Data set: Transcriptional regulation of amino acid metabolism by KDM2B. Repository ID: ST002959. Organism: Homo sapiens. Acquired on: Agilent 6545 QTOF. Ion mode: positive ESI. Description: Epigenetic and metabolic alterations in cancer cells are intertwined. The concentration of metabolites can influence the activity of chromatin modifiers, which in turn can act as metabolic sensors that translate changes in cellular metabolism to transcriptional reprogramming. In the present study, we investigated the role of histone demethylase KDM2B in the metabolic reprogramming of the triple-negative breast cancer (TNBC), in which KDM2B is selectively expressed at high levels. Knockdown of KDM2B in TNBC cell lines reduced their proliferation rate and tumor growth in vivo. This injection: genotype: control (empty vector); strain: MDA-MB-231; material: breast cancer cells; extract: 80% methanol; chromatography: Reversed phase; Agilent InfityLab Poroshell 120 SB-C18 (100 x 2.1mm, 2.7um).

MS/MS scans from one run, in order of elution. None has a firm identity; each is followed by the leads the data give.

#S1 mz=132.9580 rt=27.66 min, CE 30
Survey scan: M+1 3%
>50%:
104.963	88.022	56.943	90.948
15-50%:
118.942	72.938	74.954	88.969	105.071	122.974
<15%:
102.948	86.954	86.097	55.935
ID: Likely inorganic or metal-containing ion.

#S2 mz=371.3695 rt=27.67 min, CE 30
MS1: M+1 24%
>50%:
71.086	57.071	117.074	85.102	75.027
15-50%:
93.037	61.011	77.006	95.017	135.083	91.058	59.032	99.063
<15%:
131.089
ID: Low-mass fragments fit 85.102 C6H13+, 71.086 C5H11+. No confident formula. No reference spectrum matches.

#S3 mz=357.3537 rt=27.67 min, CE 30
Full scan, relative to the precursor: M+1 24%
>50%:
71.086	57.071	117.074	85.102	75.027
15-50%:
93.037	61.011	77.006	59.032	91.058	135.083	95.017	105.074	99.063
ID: Low-mass fragments fit 85.102 C6H13+, 71.086 C5H11+. No confident formula. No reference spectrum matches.

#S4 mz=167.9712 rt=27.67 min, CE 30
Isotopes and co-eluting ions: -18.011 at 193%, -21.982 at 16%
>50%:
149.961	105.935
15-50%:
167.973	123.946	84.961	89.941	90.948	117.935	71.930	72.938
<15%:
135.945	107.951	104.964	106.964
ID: Likely inorganic or metal-containing ion.

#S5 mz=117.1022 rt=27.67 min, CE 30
>50%:
72.045 [C3H6NO+ (C2H7N lost)]
15-50%:
84.960	88.076 [C4H10NO+ (CH3N lost)]
<15%:
70.066 [C4H8N+ (CH5NO lost)]	58.066	56.051 [C3H6N+ (C2H7NO lost)]	89.964	89.080	84.045	71.050 [C4H7O+ (CH6N2 lost)]
ID: [M+H]+ of C5H12N2O; best candidate, uncertain: Tetramethylurea, CN(C)C(=O)N(C)C. A better scan would help confirm this. The spectrum may be mixed.
Ranked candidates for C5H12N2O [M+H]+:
- 61% Tetramethylurea, CN(C)C(=O)N(C)C
- 39% none of these

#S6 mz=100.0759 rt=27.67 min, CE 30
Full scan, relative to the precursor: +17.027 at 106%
>50%:
100.076 [precursor]
<15%:
83.086	55.055 [C4H7+ (CH3NO lost)]	58.029 [C2H4NO+ (C3H6 lost)]	69.034 [C4H5O+ (CH5N lost)]	72.045 [C3H6NO+ (C2H4 lost)]	71.050 [C4H7O+ (CH3N lost)]	56.050 [C3H6N+ (C2H4O lost)]	57.035 [C3H5O+ (C2H5N lost)]	72.913
ID: Ion formula probably C5H10NO+.

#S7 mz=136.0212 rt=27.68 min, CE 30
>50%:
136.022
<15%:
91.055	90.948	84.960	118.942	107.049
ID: Ion formula probably C7H6NS+. A better scan would help confirm this.

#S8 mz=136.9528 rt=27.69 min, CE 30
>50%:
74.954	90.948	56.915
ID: Reads as iron adduct ion (FeCH5O4+). A better scan would help confirm this.

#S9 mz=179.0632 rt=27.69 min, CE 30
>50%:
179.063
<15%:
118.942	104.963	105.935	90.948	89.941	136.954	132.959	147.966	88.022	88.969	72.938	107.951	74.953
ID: Likely inorganic or metal-containing ion.

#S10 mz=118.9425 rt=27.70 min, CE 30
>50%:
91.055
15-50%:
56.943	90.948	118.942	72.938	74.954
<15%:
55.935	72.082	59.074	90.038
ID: Reads as iron adduct ion (FeCH3O3+).

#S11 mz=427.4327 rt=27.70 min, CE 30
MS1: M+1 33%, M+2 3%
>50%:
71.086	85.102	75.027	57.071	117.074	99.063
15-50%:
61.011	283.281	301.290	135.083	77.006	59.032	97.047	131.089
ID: Low-mass fragments fit 85.102 C6H13+, 71.086 C5H11+. No confident formula. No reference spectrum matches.

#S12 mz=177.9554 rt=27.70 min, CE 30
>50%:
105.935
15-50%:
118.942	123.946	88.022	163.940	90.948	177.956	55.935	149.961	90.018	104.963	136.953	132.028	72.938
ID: Likely inorganic or metal-containing ion.

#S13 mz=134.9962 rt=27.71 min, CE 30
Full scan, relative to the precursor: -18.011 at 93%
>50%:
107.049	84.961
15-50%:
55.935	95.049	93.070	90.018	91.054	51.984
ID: No confident formula. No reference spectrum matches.

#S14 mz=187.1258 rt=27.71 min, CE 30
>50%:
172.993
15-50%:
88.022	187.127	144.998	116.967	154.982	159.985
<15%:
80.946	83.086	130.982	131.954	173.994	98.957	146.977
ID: Likely formula C9H18N2S ([M+H]+, ion C9H19N2S+). Much of the strong signal is not assigned to this ion. The spectrum may be mixed.

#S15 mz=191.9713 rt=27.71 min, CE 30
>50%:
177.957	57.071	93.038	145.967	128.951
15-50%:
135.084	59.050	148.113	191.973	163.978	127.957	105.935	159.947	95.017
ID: Likely inorganic or metal-containing ion.

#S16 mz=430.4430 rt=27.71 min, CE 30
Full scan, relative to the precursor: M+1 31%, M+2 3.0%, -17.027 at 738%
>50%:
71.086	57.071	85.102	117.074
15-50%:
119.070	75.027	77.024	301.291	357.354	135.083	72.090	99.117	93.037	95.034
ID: Low-mass fragments fit 119.070 C5H11O3+, 99.117 C7H15+, 85.102 C6H13+, 77.024 C2H5O3+. No confident formula. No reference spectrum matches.

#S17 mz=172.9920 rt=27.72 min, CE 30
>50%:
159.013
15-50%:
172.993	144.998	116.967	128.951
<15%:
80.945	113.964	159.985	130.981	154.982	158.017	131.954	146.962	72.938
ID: Likely inorganic or metal-containing ion.

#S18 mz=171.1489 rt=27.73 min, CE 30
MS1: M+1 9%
>50%:
171.149 [precursor]
15-50%:
89.072 [C3H9N2O+ (C6H10 lost)]	72.045 [C3H6NO+ (C6H13N lost)]
<15%:
157.018	83.086 [C6H11+ (C3H8N2O lost)]	158.018	93.058	92.050 [C6H6N+ (C3H13NO lost)]
ID: [M+H]+ of C9H18N2O; best candidate, uncertain: 3-Cyclohexyl-1,1-dimethylurea, CN(C)C(=O)NC1CCCCC1.
Ranked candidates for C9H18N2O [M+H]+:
- 64% 3-Cyclohexyl-1,1-dimethylurea, CN(C)C(=O)NC1CCCCC1
- 36% none of these

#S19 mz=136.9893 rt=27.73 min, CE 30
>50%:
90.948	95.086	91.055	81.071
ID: Likely inorganic or metal-containing ion. A better scan would help confirm this.

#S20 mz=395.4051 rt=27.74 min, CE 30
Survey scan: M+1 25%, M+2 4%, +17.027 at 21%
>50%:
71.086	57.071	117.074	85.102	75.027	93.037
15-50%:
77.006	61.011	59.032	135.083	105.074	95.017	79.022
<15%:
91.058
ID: Low-mass fragments fit 85.102 C6H13+, 71.086 C5H11+. No confident formula. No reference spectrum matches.

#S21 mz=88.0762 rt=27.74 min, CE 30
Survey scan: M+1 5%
>50%:
88.076 [precursor]
15-50%:
70.066 [C4H8N+ (H2O lost)]
<15%:
72.999	56.050
ID: The ion is C4H10NO+.
Ranked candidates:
- 28% Diethanolamine, OCCNCCO as [M+H-H2O]+
- 5% 1,2-dimethylaziridin-2-ol, CN1CC1(C)O as [M+H]+
- 4% 2-(1-Aziridinyl)ethanol, OCCN1CC1 as [M+H]+
- 63% none of these

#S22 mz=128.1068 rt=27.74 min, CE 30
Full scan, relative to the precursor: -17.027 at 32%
>50%:
83.086 [C6H11+ (CH3NO lost)]
15-50%:
55.055 [C4H7+ (C3H7NO lost)]	82.066 [C5H8N+ (C2H6O lost)]	71.050 [C4H7O+ (C3H7N lost)]
ID: Likely formula C7H13NO ([M+H]+, ion C7H14NO+).
Ranked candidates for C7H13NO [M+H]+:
- 48% N-Cyclohexylformamide, O=CNC1CCCCC1
- 8% Cyclohexanecarboxamide, NC(=O)C1CCCCC1
- 44% none of these

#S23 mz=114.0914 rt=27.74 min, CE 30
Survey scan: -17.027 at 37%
>50%:
114.092 [precursor]
15-50%:
69.071 [C5H9+ (CH3NO lost)]
<15%:
72.938	70.030 [C3H4NO+ (C3H8 lost)]	79.055 [C6H7+ (H2O + NH3 lost)]	90.948	67.055 [C5H7+ (CH5NO lost)]	96.009	100.955
ID: Likely formula C6H11NO ([M+H]+, ion C6H12NO+).
Ranked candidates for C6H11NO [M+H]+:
- 11% Caprolactam, OC1=NCCCCC1
- 3% cyclopentanecarboxamide, NC(=O)C1CCCC1
- 86% none of these

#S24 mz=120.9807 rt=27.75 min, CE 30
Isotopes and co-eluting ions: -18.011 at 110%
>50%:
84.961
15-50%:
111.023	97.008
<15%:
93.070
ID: Reads as calcium adduct ion (CaC2H4NONa+).

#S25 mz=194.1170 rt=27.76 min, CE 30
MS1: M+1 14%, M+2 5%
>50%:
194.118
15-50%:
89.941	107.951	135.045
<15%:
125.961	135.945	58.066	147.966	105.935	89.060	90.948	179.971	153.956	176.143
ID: Ion formula probably C11H16NO2+.

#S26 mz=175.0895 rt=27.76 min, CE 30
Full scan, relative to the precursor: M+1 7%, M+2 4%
>50%:
88.022 [C3H6NS+ (C4H9NO lost)]	130.033 [C5H8NOS+ (C2H7N lost)]
<15%:
175.089 [precursor]	161.009	114.957	117.980
ID: Likely formula C7H14N2OS ([M+H]+, ion C7H15N2OS+).
Ranked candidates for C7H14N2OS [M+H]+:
- 36% N,N-dimethylmorpholine-4-carbothioamide, CN(C)C(=S)N1CCOCC1
- 64% none of these

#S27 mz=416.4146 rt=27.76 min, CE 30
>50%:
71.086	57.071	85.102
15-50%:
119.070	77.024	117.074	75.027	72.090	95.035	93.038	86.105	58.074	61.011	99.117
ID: Low-mass fragments fit 119.070 C5H11O3+, 99.117 C7H15+, 85.102 C6H13+, 77.024 C2H5O3+. No confident formula. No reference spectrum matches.

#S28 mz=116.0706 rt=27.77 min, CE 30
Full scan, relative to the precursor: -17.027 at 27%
>50%:
88.076 [C4H10NO+ (CO lost)]	72.045 [C3H6NO+ (C2H4O lost)]	116.071 [precursor]	70.066 [C4H8N+ (CH2O2 lost)]
15-50%:
84.961	84.045 [C4H6NO+ (CH4O lost)]
<15%:
71.090	56.050 [C3H6N+ (C2H4O2 lost)]	69.071	89.079
ID: Likely formula C5H9NO2 ([M+H]+, ion C5H10NO2+).

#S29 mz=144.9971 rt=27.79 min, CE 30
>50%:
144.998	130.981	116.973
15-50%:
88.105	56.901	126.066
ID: Likely inorganic or metal-containing ion.
